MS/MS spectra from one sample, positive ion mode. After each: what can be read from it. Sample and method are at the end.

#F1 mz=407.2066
• 105.0698	61.3 C8H9+
• 123.0805	63.4 C8H11O+
• 173.0961	62.2 C12H13O+
• 227.1066	84.9 C15H15O2+ (C7H16O5 lost)
• 229.1220	60.5 C15H17O2+ (C7H14O5 lost)
• 255.1380	65.4 C17H19O2+ (C5H12O5 lost)
• 269.1169	56.1
• 269.1528	78.2 C18H21O2+ (C4H10O5 lost)
• 283.1321	62.3
• 283.1696	58.2 C19H23O2+ (C3H8O5 lost)
• 301.1435	61.1 C18H21O4+ (C4H10O3 lost)
• 311.1288	69.6 C19H19O4+ (C3H12O3 lost)
• 311.1651	79.4 C20H23O3+ (C2H8O4 lost)
• 329.1385	84.8 C19H21O5+ (C3H10O2 lost)
• 329.1761	91.2
• 343.1912	100.0 C21H27O4+ (CH2O2 + H2O lost)
• 347.1860	64.8 C20H27O5+ (C2H4O2 lost)
• 361.1668	57.1
• 375.1446	59.9
• 389.1566	57.5
• 389.1964	99.4 C22H29O6+ (H2O lost)
• 407.2090	97.4 precursor
Result: Likely formula C22H30O7 ([M+H]+, ion C22H31O7+). Class: Prenol lipids. Retention time: 7.6 min.
Candidates for C22H30O7 [M+H]+, with the chance of each: 0.07 Amarolide 11-acetate, CC(=O)OC1C(=O)C(C)C2CC(=O)OC3CC4C(C)CC(O)C(=O)C4(C)C1C32C; 0.06 COC1=C(C)C2(O)CC(=O)OC3CC4C(C)CC(O)C(=O)C4(C)C(C)(C1=O)C32C; 0.05 Shinjulactone L, CC(=O)OC1C(=O)C2C3(C)C(=O)C(O)CC(C)C3CC3OC(=O)CC(C1C)C32C; 0.82 none of these

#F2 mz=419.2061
• 107.0856	40.7 C8H11+
• 119.0854	34.8 C9H11+
• 171.1162	30.4 C13H15+
• 201.0908	30.0 C13H13O2+
• 215.1069	35.0 C14H15O2+
• 239.1063	29.6 C16H15O2+ (C7H16O5 lost)
• 239.1419	28.6
• 253.1227	28.2 C17H17O2+ (C6H14O5 lost)
• 267.1390	35.4 C18H19O2+ (C5H12O5 lost)
• 281.1532	42.3 C19H21O2+ (C4H10O5 lost)
• 295.1693	39.8 C20H23O2+ (C3H8O5 lost)
• 299.1629	29.2
• 323.1646	37.9 C21H23O3+ (C2H8O4 lost)
• 327.1596	29.8 C20H23O4+ (C3H8O3 lost)
• 341.1755	48.8 C21H25O4+ (C2H6O3 lost)
• 351.1586	30.8 C22H23O4+ (CH8O3 lost)
• 355.1912	41.5 C22H27O4+ (CH2O2 + H2O lost)
• 373.2010	36.2 C22H29O5+ (CH2O2 lost)
• 383.1832	37.0
• 401.1544	32.7
• 401.1976	60.5
• 419.2091	100.0 precursor
Result: The ion is C23H31O7+. Retention time: 7.8 min.

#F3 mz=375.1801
• 121.1013	14.0 C9H13+
• 145.1016	14.0 C11H13+
• 159.1171	14.1 C12H15+
• 161.0965	13.1 C11H13O+
• 171.1171	16.4 C13H15+
• 183.1171	15.7 C14H15+ (C7H12O6 lost)
• 209.1319	16.6 C16H17+ (C5H10O6 lost)
• 237.1279	12.5 C17H17O+ (C4H10O5 lost)
• 251.1443	14.2
• 255.1383	20.2 C17H19O2+ (C4H8O4 lost)
• 269.1536	18.7 C18H21O2+ (C3H6O4 lost)
• 279.1398	12.5
• 283.1693	16.2 C19H23O2+ (C2H4O4 lost)
• 297.1491	21.3 C19H21O3+ (C2H6O3 lost)
• 311.1635	18.9 C20H23O3+ (CH2O2 + H2O lost)
• 315.1592	28.5 C19H23O4+ (C2H4O2 lost)
• 329.1745	20.3 C20H25O4+ (CH2O2 lost)
• 339.1583	13.9 C21H23O4+ (2 H2O lost)
• 343.1550	16.2 C20H23O5+ (CH4O lost)
• 357.1681	46.1
• 357.2064	15.0
• 375.1797	100.0 precursor
Result: The ion is C21H27O6+. Retention time: 7.9 min.

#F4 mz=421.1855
• 93.0702	16.1 C7H9+
• 95.0855	14.3 C7H11+
• 109.0649	18.2 C7H9O+
• 111.0442	15.0 C6H7O2+
• 133.1013	18.1 C10H13+
• 135.0803	14.7 C9H11O+
• 145.1012	17.5 C11H13+
• 147.0803	16.3 C10H11O+
• 185.0969	14.9 C13H13O+
• 227.1065	18.0 C15H15O2+ (C7H14O6 lost)
• 269.1540	17.9 C18H21O2+ (C4H8O6 lost)
• 283.1696	19.4 C19H23O2+ (C3H6O6 lost)
• 297.1483	20.7 C19H21O3+ (C3H8O5 lost)
• 311.1640	17.1 C20H23O3+ (C2H6O5 lost)
• 315.1594	16.7 C19H23O4+ (C3H6O4 lost)
• 325.1447	14.5
• 325.1795	15.5 C21H25O3+ (CH4O5 lost)
• 343.1539	22.4 C20H23O5+ (C2H6O3 lost)
• 343.1906	17.7 C21H27O4+ (CH2O4 lost)
• 389.1584	19.7
• 403.1743	19.4 C22H27O7+ (H2O lost)
• 421.1855	100.0 precursor
Result: Likely formula C22H28O8 ([M+H]+, ion C22H29O8+). Retention time: 8.0 min.

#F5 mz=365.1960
• 125.0598	18.0 C7H9O2+
• 147.1168	23.7 C11H15+
• 157.1012	19.7 C12H13+
• 159.1174	20.2 C12H15+
• 161.1328	18.1 C12H17+
• 171.1168	18.2 C13H15+ (C7H14O6 lost)
• 199.1117	24.6 C14H15O+ (C6H14O5 lost)
• 217.1223	29.8 C14H17O2+ (C6H12O4 lost)
• 245.1174	26.9 C15H17O3+ (C5H12O3 lost)
• 259.1335	17.8 C16H19O3+ (C4H10O3 lost)
• 259.1689	29.7 C17H23O2+ (C3H6O4 lost)
• 269.1544	24.5 C18H21O2+ (C2H8O4 lost)
• 273.1840	37.2
• 283.1697	25.1 C19H23O2+ (CH6O4 lost)
• 287.1638	33.6 C18H23O3+ (C2H6O3 lost)
• 291.1953	18.3 C18H27O3+ (C2H2O3 lost)
• 301.1800	52.5 C19H25O3+ (CH2O2 + H2O lost)
• 315.1577	23.5
• 319.1908	27.1 C19H27O4+ (CH2O2 lost)
• 329.1759	25.0
• 347.1859	100.0 C20H27O5+ (H2O lost)
• 365.2003	34.3 precursor
Result: Likely formula C20H28O6 ([M+H]+, ion C20H29O6+). Retention time: 8.0 min.

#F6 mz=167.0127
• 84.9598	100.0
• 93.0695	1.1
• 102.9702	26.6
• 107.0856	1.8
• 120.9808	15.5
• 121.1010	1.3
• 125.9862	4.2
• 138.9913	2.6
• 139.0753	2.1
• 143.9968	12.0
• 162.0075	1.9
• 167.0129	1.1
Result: Likely inorganic or metal-containing ion. Retention time: 8.2 min.

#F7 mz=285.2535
• 85.0650	4.3 C5H9O+
• 88.1122	14.2 C5H14N+ (C11H19NO2 lost)
• 105.0699	1.7
• 107.0856	1.7
• 119.0855	2.1
• 131.0860	1.3
• 145.1010	1.3
• 152.1434	2.1
• 157.1012	1.7
• 170.1540	64.3 C10H20NO+ (C6H13NO lost)
• 180.1389	1.4
• 183.1166	1.2
• 197.1324	2.0
• 197.1650	4.1 C11H21N2O+ (C5H12O lost)
• 198.1488	100.0 C11H20NO2+ (C5H13N lost)
• 211.1482	2.0
• 225.1284	1.4
• 227.1061	1.3
• 239.1434	1.5
• 239.1789	1.8
• 267.2429	2.0
• 285.2540	18.1 precursor
Result: [M+H]+ of C16H32N2O2; best candidate, uncertain: N,N'-dipentylhexanediamide, CCCCCNC(=O)CCCCC(=O)NCCCCC. Class: Fatty Acyls. Retention time: 8.2 min.
Candidates for C16H32N2O2 [M+H]+, with the chance of each: 0.59 N,N'-dipentylhexanediamide, CCCCCNC(=O)CCCCC(=O)NCCCCC; 0.06 N,N'-bis(3-methylbutyl)hexanediamide, CC(C)CCNC(=O)CCCCC(=O)NCCC(C)C; 0.35 none of these

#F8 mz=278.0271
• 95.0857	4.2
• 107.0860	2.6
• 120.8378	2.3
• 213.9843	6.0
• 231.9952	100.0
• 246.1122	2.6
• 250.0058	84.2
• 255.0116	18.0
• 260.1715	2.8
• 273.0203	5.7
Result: Likely metal adduct ion. Retention time: 8.4 min.

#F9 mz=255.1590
• 77.0387	3.7
• 95.0492	27.5 C6H7O+ (C8H16O3 lost)
• 95.0855	4.9 C7H11+ (C7H12O4 lost)
• 105.0448	3.4
• 107.0856	2.2
• 109.1013	16.8 C8H13+ (C6H10O4 lost)
• 111.0805	3.3
• 125.0962	4.1 C8H13O+ (C6H10O3 lost)
• 135.0805	3.4
• 137.0962	5.5 C9H13O+ (C5H10O3 lost)
• 139.0754	12.1 C8H11O2+ (C6H12O2 lost)
• 141.0005	68.7
• 149.1326	11.8 C11H17+ (C3H6O4 lost)
• 151.1482	10.9 C11H19+ (C3H4O4 lost)
• 153.0911	2.1
• 158.0272	68.5
• 167.1430	8.0 C11H19O+ (C3H4O3 lost)
• 191.1430	4.3 C13H19O+ (CH2O2 + H2O lost)
• 193.1584	3.9
• 195.1381	100.0 C12H19O2+ (C2H4O2 lost)
• 214.0898	31.8
• 255.1594	8.8 precursor
Result: Likely formula C14H22O4 ([M+H]+, ion C14H23O4+). Retention time: 8.4 min.

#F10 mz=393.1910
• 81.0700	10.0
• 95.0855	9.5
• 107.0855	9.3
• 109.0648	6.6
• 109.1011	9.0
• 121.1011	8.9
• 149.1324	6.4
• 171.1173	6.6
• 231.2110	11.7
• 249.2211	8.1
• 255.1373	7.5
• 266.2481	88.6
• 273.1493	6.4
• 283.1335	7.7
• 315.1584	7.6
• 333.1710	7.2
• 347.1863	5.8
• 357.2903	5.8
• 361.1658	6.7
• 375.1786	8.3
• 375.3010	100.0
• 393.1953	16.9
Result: Best ion formula, uncertain: C21H29O7+. Much of the strong signal is not assigned to this ion. Retention time: 8.6 min.

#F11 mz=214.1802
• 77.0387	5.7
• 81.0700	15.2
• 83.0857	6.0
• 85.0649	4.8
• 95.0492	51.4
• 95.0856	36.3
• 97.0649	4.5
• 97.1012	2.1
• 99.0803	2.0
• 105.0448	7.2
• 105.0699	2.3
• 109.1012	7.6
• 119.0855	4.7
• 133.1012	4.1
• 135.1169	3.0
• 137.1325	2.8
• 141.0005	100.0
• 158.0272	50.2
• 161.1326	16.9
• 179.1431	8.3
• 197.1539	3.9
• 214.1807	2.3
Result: The ion is C12H24NO2+. Much of the strong signal is not assigned to this ion. Retention time: 8.6 min.

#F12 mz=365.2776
• 119.0858	12.8 C9H11+
• 126.0525	56.8 C4H9NNaO2+
• 133.1012	11.8 C10H13+
• 145.1011	12.7 C11H13+
• 147.0805	9.5 C10H11O+
• 147.1167	11.1 C11H15+
• 157.1015	14.8 C12H13+
• 171.1168	12.1 C13H15+ (C6H23N2NaO3 lost)
• 185.1324	10.0 C14H17+ (C5H21N2NaO3 lost)
• 217.1227	10.1
• 240.2328	27.7 C15H30NO+ (C4H8NNaO2 lost)
• 241.1591	9.9
• 259.1697	11.4
• 262.2149	54.6 C15H29NNaO+ (C4H9NO2 lost)
• 287.1293	9.1
• 287.1642	16.0
• 301.1797	14.2
• 307.2726	67.4 C17H36N2NaO+ (C2H2O2 lost)
• 315.1583	12.5
• 329.1746	13.5
• 347.1855	24.0
• 365.2776	100.0 precursor
Result: Tentatively Lauramidopropyl betaine, CCCCCCCCCCCC(=O)NCCC[N+](C)(C)CC(=O)[O-] or a related isomer (C19H38N2O3, [M+Na]+). This scan alone may not settle the call. Retention time: 8.6 min.
Candidates for C19H38N2O3 [M+Na]+, with the chance of each: 0.54 Lauramidopropyl betaine, CCCCCCCCCCCC(=O)NCCC[N+](C)(C)CC(=O)[O-]; 0.46 none of these

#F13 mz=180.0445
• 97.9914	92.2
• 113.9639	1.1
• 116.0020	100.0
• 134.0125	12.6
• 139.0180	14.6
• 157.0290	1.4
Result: Probably not a sample metabolite as such: calcium adduct ion, CaC6H10N3O+. Retention time: 8.8 min.

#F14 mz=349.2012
• 84.9600	25.0
• 157.1013	23.2 C12H13+ (C8H16O5 lost)
• 187.1119	23.8 C13H15O+ (C7H14O4 lost)
• 193.0863	27.8 C11H13O3+ (C9H16O2 lost)
• 203.1072	27.3 C13H15O2+ (C7H14O3 lost)
• 211.1480	29.2 C16H19+ (C4H10O5 lost)
• 219.1017	32.6 C13H15O3+ (C7H14O2 lost)
• 225.0431	46.2
• 226.0473	55.9
• 229.1228	24.6 C15H17O2+ (C5H12O3 lost)
• 252.0263	34.4
• 257.1541	58.8 C17H21O2+ (C3H8O3 lost)
• 269.0342	41.8
• 270.0367	79.1
• 275.1643	22.4 C17H23O3+ (C3H6O2 lost)
• 285.1853	47.8 C19H25O2+ (CH2O2 + H2O lost)
• 307.0495	23.1
• 308.0529	100.0
• 313.1795	29.7 C20H25O3+ (2 H2O lost)
• 326.0633	82.4
• 331.1906	47.4 C20H27O4+ (H2O lost)
• 349.2017	72.6 precursor
Result: Likely formula C20H28O5 ([M+H]+, ion C20H29O5+). Retention time: 8.9 min.

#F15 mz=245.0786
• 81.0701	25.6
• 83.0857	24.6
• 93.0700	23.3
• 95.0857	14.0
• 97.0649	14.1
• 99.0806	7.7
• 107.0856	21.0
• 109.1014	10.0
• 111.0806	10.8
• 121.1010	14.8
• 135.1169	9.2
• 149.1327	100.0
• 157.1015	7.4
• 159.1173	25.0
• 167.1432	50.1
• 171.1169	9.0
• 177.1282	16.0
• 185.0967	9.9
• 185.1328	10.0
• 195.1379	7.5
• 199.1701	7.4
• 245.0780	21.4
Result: Best ion formula, uncertain: C12H14NaO4+. This scan alone may not settle the call. Retention time: 9.0 min.

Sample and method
Source given for the study: environmental samples
Mass spectrometer: Q Exactive
Preparation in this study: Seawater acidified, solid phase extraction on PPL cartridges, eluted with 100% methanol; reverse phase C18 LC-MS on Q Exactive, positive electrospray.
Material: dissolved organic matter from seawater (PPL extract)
Extract: solid phase extraction (PPL), methanol
Method: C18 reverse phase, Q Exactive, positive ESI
Data set: Lab ETNP 2017 and 2018
Keywords: DOM, marine metabolomes
Repository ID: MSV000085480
